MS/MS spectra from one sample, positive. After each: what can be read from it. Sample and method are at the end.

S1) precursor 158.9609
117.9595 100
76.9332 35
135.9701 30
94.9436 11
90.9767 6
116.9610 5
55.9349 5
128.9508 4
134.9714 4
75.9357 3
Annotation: Likely inorganic or metal-containing ion. Estimated probability 0.80. Retention time: 11.9 min.

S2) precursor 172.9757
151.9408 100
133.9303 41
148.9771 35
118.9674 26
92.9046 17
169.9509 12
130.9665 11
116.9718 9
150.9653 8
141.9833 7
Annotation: Likely inorganic or metal-containing ion. Estimated probability 0.80. Retention time: 11.9 min.

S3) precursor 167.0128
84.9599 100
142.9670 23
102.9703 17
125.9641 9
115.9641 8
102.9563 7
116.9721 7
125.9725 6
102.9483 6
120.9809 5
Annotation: Likely inorganic or metal-containing ion. Estimated probability 0.80. Retention time: 11.9 min.

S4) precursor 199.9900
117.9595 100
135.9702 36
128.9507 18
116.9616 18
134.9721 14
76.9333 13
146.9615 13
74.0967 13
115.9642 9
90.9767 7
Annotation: Likely inorganic or metal-containing ion. Estimated probability 0.80. Retention time: 11.9 min.

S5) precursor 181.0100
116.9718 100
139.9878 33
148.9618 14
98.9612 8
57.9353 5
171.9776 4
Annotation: Likely inorganic or metal-containing ion. Estimated probability 0.80. Retention time: 11.9 min.

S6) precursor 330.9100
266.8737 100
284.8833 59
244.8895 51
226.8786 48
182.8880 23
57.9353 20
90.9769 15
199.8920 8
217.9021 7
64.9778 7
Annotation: Likely inorganic or metal-containing ion. Estimated probability 0.80. Retention time: 11.9 min.

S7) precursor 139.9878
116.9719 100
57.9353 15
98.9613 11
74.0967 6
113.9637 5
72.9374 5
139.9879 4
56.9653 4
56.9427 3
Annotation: Likely inorganic or metal-containing ion. This scan alone may not settle the call. Estimated probability 0.78. Retention time: 11.9 min.

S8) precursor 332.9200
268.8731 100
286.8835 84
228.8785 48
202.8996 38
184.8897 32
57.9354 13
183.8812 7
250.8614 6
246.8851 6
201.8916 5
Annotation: Likely inorganic or metal-containing ion. Estimated probability 0.80. Retention time: 11.9 min.

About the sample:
Sample origin: Rattus norvegicus
Instrument: Q Exactive
Preparation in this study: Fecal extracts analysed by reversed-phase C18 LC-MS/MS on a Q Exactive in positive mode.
Treatment: prebiotic diet
Material: feces
Dataset: ONR Primary - Rat - fecal
Keywords: ONR, Stool, metabolomics, sleep, GNPS
